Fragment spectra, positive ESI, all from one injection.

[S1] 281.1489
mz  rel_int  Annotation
136.0760  1.00  C8H10NO+
119.0497  0.33  C8H7O+
91.0537  0.18  C7H7+
149.0237  0.13  C8H5O3+
187.0932  0.10
281.1483  0.09  C14H21N2O4+ precursor
165.0562  0.08
190.1212  0.08  C12H16NO+
141.1048  0.08
120.0800  0.08  C8H10N+
170.9155  0.07
148.0902  0.07
121.0865  0.07  C5H13O3+
153.0980  0.06
Ion C14H21N2O4+, likely [M+H]+ of C14H20N2O4; structure open. A better scan would help confirm this. RT 0.7 min.

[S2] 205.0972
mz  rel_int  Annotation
118.0668  1.00
146.0606  0.68  C9H8NO+
144.0795  0.55  C10H10N+
143.0718  0.50
115.0543  0.45  C9H7+
132.0800  0.37  C9H10N+
117.0568  0.32
170.0600  0.30  C11H8NO+
142.0658  0.30  C10H8N+
188.0689  0.30  C11H10NO2+
119.0660  0.21
159.0890  0.21
130.0648  0.20  C9H8N+
127.0584  0.15
[M+H]+ of C11H12N2O2; best candidate, uncertain: Tryptophan, NC(Cc1c[nH]c2ccccc12)C(=O)O. Likely class: Indoles and derivatives. RT 1.1 min.
Candidates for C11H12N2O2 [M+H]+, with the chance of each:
Tryptophan, NC(Cc1c[nH]c2ccccc12)C(=O)O (0.69)
not listed (0.31)

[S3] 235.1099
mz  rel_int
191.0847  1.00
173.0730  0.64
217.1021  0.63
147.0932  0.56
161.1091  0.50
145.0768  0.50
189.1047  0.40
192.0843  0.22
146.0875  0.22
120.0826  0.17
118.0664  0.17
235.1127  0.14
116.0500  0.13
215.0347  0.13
Neutral losses: CH2O2 to 189.1047, C2H2O3 to 161.1091. RT 3.8 min.

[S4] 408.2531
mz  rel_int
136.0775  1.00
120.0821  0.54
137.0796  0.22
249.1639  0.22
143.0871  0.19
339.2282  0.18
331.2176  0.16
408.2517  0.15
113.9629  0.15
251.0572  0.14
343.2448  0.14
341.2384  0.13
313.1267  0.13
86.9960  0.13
Formula candidates: C23H38NO3S+, score 0.27. RT 4.1 min.

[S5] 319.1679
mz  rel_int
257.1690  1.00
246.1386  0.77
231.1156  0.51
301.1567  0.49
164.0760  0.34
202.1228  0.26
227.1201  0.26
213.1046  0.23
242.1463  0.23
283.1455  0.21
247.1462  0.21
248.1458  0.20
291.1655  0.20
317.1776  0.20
Neutral losses: H2O to 301.1567, 2 H2O to 283.1455. RT 4.2 min.

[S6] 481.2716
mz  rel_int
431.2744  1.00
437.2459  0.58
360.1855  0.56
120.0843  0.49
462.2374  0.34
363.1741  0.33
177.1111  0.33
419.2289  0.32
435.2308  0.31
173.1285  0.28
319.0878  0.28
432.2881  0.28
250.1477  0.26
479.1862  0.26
Neutral losses: C2H6O to 435.2308. RT 4.8 min.

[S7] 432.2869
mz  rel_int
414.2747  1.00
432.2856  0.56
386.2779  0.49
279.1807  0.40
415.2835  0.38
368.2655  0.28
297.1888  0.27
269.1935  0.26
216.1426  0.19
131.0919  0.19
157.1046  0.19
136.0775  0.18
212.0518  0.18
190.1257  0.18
Neutral losses: H2O to 414.2747. Formula candidates: C21H42N3O4S+, score 0.37. RT 5.3 min.

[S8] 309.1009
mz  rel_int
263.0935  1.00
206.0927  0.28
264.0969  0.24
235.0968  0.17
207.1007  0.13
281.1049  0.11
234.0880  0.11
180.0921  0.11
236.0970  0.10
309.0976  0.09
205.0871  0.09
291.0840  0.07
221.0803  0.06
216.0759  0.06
Neutral losses: CO to 281.1049, CH2O2 to 263.0935. Formula candidates: C15H18ClN2O3+, score 0.15. RT 5.3 min.

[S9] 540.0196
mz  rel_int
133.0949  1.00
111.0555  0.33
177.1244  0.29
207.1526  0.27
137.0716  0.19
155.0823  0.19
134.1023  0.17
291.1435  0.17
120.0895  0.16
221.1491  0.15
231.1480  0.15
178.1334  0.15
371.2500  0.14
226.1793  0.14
Fragments with one fitting formula: 133.0949 C5H13N2O2+, 111.0555 C5H7N2O+. RT 5.3 min.

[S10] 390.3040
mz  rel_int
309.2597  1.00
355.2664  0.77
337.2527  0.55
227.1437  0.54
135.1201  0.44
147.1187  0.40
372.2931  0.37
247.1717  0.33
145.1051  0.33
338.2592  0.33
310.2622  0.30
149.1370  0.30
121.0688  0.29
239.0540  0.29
Neutral losses: H2O to 372.2931, H2O + NH3 to 355.2664. Formula candidates: C21H44NO3S+, score 0.10. RT 6.0 min.

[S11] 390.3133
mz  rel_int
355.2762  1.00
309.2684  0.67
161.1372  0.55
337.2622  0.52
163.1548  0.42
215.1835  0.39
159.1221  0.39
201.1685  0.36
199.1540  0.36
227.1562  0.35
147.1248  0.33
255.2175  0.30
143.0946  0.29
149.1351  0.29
Neutral losses: H2O + NH3 to 355.2762. Fragments with one fitting formula: 163.1548 C6H19N4O+, 147.1248 C5H15N4O+. RT 6.0 min.

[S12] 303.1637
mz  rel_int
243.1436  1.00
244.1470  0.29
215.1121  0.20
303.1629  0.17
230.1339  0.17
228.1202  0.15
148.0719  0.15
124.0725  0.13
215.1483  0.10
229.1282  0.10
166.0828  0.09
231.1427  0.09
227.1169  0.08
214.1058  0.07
Neutral losses: C2H4O2 to 243.1436. Formula candidates: C12H23N4O5+, score 0.34. RT 6.5 min.

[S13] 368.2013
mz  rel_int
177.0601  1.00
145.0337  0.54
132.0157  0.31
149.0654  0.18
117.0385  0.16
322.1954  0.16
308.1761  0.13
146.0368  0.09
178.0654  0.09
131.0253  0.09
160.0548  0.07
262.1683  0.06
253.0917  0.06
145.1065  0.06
Neutral losses: CH2O2 to 322.1954. RT 6.7 min.

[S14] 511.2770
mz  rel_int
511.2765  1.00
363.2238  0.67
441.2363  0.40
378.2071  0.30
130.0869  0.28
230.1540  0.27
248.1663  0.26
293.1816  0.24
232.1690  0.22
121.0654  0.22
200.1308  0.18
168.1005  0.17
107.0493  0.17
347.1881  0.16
Tentative composition C29H44KO5+. Another ion of the same compound would help confirm this. RT 6.7 min.

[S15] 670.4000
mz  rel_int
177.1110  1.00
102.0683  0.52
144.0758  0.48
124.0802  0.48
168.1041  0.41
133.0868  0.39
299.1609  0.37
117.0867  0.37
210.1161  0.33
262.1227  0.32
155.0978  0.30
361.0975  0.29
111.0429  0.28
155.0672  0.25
Unknown. RT 6.7 min.

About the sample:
Sample origin: Homo sapiens
Instrument: maXis
Study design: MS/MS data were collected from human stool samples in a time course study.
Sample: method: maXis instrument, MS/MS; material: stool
Dataset: Human Stool Study from Human Stool
Tags: Human, Time Course, Stool
